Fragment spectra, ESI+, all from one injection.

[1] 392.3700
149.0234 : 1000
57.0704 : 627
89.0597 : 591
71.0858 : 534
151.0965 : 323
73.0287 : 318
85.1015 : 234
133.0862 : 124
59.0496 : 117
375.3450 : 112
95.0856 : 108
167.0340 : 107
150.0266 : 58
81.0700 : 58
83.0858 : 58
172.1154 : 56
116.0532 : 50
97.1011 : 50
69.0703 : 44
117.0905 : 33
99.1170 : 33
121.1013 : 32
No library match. No formula scored well. Neutral losses: NH3 to 375.3450. Low-mass fragments fit 133.0862 C6H13O3+, 97.1011 C7H13+, 95.0856 C7H11+, 89.0597 C4H9O2+, 85.1015 C6H13+, 83.0858 C6H11+, 81.0700 C6H9+, 73.0287 C3H5O2+, 71.0858 C5H11+, 59.0496 C3H7O+, 57.0704 C4H9+. Eluted at 333 s.

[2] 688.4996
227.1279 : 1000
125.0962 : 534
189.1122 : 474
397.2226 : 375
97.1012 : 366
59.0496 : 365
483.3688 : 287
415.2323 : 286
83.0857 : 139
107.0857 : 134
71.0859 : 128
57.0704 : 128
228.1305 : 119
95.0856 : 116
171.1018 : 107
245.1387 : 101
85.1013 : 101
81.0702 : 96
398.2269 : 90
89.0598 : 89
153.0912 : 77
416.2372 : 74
Best ion formula, uncertain: C37H70NO10+. Eluted at 334 s.
Peaks:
- 57.0704 C4H9+
- 59.0496 C3H7O+
- 71.0859 C5H11+
- 81.0702 C6H9+
- 83.0857 C6H11+
- 85.1013 C6H13+
- 95.0856 C7H11+
- 97.1012 C7H13+
- 107.0857 C8H11+
- 125.0962 C8H13O+
- 153.0912 C9H13O2+
- 171.1018 C9H15O3+
- 189.1122 C9H17O4+
- 227.1279 C12H19O4+
- 245.1387 C12H21O5+
- 415.2323 C21H35O8+
- 483.3688 C28H51O6+

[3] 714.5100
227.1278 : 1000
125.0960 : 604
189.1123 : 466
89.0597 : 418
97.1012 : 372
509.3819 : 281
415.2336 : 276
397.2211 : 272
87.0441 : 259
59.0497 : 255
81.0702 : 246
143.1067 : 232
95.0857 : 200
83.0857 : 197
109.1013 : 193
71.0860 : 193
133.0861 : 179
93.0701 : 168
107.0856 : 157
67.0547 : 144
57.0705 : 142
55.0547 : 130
Best ion formula, uncertain: C39H72NO10+. Eluted at 334 s.
Peaks:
- 55.0547 C4H7+
- 57.0705 C4H9+
- 59.0497 C3H7O+
- 67.0547 C5H7+
- 71.0860 C5H11+
- 81.0702 C6H9+
- 83.0857 C6H11+
- 87.0441 C4H7O2+
- 93.0701 C7H9+
- 95.0857 C7H11+
- 97.1012 C7H13+
- 107.0856 C8H11+
- 109.1013 C8H13+
- 125.0960 C8H13O+
- 143.1067 C8H15O2+
- 189.1123 C9H17O4+
- 227.1278 C12H19O4+
- 397.2211 C21H33O7+
- 415.2336 C21H35O8+
- 509.3819 C30H53O6+

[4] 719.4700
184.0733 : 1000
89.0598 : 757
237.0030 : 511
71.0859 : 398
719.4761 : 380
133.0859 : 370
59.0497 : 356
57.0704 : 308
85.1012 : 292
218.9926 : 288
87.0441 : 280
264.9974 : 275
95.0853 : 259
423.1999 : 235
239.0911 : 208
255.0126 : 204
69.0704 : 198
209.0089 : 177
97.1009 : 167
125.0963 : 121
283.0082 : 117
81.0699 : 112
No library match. Ranked ion formulas (unconfirmed): C41H67O10+ (100% of fragment height); C34H72O13P+ (100% of fragment height). Low-mass fragments fit 125.0963 C8H13O+, 97.1009 C7H13+, 95.0853 C7H11+, 89.0598 C4H9O2+, 87.0441 C4H7O2+, 85.1012 C6H13+, 81.0699 C6H9+, 71.0859 C5H11+, 69.0704 C5H9+, 59.0497 C3H7O+, 57.0704 C4H9+. Eluted at 335 s.

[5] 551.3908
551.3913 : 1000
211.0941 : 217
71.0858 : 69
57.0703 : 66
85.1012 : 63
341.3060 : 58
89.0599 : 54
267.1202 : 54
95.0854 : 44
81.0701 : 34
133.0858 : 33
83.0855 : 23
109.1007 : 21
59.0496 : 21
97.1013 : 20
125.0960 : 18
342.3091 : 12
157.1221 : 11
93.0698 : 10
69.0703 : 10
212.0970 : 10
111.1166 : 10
Best ion formula, uncertain: C30H56NaO7+. Eluted at 335 s.
Peaks:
- 57.0703 C4H9+
- 59.0496 C3H7O+
- 69.0703 C5H9+
- 71.0858 C5H11+
- 81.0701 C6H9+
- 83.0855 C6H11+
- 85.1012 C6H13+
- 93.0698 C7H9+
- 95.0854 C7H11+
- 97.1013 C7H13+
- 109.1007 C8H13+
- 111.1166 C8H15+
- 125.0960 C8H13O+
- 157.1221 C9H17O2+
- 211.0941 C9H16NaO4+
- 267.1202 C12H20NaO5+
- 341.3060 C21H41O3+
- 551.3913 C30H56NaO7+ (precursor)

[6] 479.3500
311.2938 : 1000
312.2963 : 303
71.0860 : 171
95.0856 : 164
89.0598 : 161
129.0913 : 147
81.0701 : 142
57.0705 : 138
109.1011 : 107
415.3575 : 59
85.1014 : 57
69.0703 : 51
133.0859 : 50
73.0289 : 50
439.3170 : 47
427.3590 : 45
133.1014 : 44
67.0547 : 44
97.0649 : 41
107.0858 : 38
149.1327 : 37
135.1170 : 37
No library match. No formula scored well. Low-mass fragments fit 129.0913 C7H13O2+, 109.1011 C8H13+, 95.0856 C7H11+, 89.0598 C4H9O2+, 85.1014 C6H13+, 81.0701 C6H9+, 71.0860 C5H11+, 69.0703 C5H9+, 57.0705 C4H9+. Eluted at 336 s.

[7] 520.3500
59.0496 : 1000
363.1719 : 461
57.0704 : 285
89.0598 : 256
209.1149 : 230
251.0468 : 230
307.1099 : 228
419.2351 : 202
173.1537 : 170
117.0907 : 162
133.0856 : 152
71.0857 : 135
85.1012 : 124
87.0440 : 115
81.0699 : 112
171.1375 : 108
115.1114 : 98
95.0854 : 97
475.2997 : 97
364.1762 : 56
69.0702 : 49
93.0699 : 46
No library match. No formula scored well. Low-mass fragments fit 95.0854 C7H11+, 89.0598 C4H9O2+, 87.0440 C4H7O2+, 85.1012 C6H13+, 81.0699 C6H9+, 71.0857 C5H11+, 59.0496 C3H7O+, 57.0704 C4H9+. Eluted at 337 s.

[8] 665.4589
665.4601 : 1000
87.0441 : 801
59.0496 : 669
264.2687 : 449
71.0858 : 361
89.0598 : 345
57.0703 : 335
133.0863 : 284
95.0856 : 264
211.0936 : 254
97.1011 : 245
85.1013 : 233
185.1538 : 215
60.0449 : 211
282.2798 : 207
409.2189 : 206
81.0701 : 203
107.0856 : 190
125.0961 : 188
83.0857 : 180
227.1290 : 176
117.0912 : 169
Best ion formula, uncertain: C36H66NaO9+. Eluted at 337 s.
Peaks:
- 57.0703 C4H9+
- 59.0496 C3H7O+
- 71.0858 C5H11+
- 81.0701 C6H9+
- 83.0857 C6H11+
- 85.1013 C6H13+
- 87.0441 C4H7O2+
- 95.0856 C7H11+
- 97.1011 C7H13+
- 107.0856 C8H11+
- 117.0912 C6H13O2+
- 125.0961 C8H13O+
- 185.1538 C11H21O2+
- 211.0936 C9H16NaO4+
- 227.1290 C12H19O4+
- 409.2189 C20H34NaO7+
- 665.4601 C36H66NaO9+ (precursor)

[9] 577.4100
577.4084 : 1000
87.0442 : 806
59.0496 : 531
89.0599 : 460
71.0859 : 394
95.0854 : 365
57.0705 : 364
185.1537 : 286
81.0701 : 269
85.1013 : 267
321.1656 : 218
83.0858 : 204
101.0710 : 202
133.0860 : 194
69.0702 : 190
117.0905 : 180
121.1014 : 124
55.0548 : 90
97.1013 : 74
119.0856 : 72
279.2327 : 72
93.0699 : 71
Best ion formula, uncertain: C34H57O7+. A better scan would help confirm this. Eluted at 338 s.
Peaks:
- 55.0548 C4H7+
- 57.0705 C4H9+
- 59.0496 C3H7O+
- 69.0702 C5H9+
- 71.0859 C5H11+
- 81.0701 C6H9+
- 83.0858 C6H11+
- 85.1013 C6H13+
- 87.0442 C4H7O2+
- 93.0699 C7H9+
- 95.0854 C7H11+
- 97.1013 C7H13+
- 117.0905 C6H13O2+
- 119.0856 C9H11+
- 121.1014 C9H13+
- 185.1537 C11H21O2+
- 279.2327 C18H31O2+
- 577.4084 C34H57O7+ (precursor)

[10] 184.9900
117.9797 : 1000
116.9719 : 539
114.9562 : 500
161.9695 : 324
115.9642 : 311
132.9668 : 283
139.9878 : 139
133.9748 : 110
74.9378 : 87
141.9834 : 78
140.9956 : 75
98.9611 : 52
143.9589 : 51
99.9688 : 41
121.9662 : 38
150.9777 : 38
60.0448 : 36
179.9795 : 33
Reads as inorganic or metal-containing ion. Eluted at 338 s.

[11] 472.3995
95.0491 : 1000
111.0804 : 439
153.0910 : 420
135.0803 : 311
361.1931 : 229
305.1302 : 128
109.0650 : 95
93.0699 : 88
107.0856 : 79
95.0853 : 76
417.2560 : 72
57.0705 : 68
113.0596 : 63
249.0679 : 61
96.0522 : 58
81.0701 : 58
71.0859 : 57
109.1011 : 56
Best ion formula, uncertain: C27H54NO5+. A better scan would help confirm this. Eluted at 338 s.
Peaks:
- 57.0705 C4H9+
- 71.0859 C5H11+
- 81.0701 C6H9+
- 93.0699 C7H9+
- 95.0491 C6H7O+
- 95.0853 C7H11+
- 107.0856 C8H11+
- 109.0650 C7H9O+
- 109.1011 C8H13+
- 111.0804 C7H11O+
- 113.0596 C6H9O2+
- 135.0803 C9H11O+
- 153.0910 C9H13O2+

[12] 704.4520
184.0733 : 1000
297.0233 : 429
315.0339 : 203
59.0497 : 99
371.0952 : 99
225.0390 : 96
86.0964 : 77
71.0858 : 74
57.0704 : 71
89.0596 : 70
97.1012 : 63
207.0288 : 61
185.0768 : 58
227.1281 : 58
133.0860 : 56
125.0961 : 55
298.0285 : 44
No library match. Ranked ion formulas (unconfirmed): C36H67NO10P+ (96% of fragment height). Low-mass fragments fit 133.0860 C6H13O3+, 97.1012 C7H13+, 89.0596 C4H9O2+, 86.0964 C5H12N+, 71.0858 C5H11+, 59.0497 C3H7O+, 57.0704 C4H9+. Eluted at 339 s.

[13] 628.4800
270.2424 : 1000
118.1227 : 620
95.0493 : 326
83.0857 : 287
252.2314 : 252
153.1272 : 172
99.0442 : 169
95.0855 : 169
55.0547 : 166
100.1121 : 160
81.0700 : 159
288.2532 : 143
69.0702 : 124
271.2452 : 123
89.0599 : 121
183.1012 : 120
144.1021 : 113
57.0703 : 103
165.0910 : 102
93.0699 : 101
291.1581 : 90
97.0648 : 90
Best ion formula, uncertain: C35H66NO8+. Eluted at 339 s.
Peaks:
- 55.0547 C4H7+
- 57.0703 C4H9+
- 69.0702 C5H9+
- 81.0700 C6H9+
- 83.0857 C6H11+
- 93.0699 C7H9+
- 95.0493 C6H7O+
- 95.0855 C7H11+
- 97.0648 C6H9O+
- 99.0442 C5H7O2+
- 153.1272 C10H17O+
- 165.0910 C10H13O2+
- 183.1012 C10H15O3+
- 252.2314 C16H30NO+
- 270.2424 C16H32NO2+
- 288.2532 C16H34NO3+
- 291.1581 C17H23O4+

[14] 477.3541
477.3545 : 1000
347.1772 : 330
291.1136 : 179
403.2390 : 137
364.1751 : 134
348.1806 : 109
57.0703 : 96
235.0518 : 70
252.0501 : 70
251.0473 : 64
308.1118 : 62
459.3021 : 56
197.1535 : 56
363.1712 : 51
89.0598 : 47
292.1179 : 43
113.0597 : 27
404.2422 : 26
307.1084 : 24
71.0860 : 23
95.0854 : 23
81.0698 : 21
Best ion formula, uncertain: C27H50NaO5+. A better scan would help confirm this. Eluted at 342 s.

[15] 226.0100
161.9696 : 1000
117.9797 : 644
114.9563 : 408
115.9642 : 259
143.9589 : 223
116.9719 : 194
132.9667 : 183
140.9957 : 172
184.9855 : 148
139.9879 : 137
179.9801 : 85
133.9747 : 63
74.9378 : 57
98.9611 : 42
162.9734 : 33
Reads as inorganic or metal-containing ion. Eluted at 342 s.

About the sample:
Source: Homo sapiens
Acquired on: Q Exactive
Material: oral cavity swab
Extract: ethanol-water (9:1)
Method: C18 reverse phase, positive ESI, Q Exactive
Time: day 6
Tags: SEED, untargeted metabolomics, fecal
Accession: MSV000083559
